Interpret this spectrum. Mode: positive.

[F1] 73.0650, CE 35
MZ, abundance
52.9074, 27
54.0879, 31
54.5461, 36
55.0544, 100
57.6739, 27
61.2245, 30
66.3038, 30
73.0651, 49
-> Neutral losses: H2O to 55.0544. C4H9O+; most likely C4H8O as [M+H]+. No structure assigned. Some main peaks are unassigned, so the spectrum may be mixed. RT 362 s.

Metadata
Organism: Vibrio cholerae
MS platform: Thermo Fusion Orbitrap
Method: rp pos
Strain: N16961 background
Material: bacterial cells
Run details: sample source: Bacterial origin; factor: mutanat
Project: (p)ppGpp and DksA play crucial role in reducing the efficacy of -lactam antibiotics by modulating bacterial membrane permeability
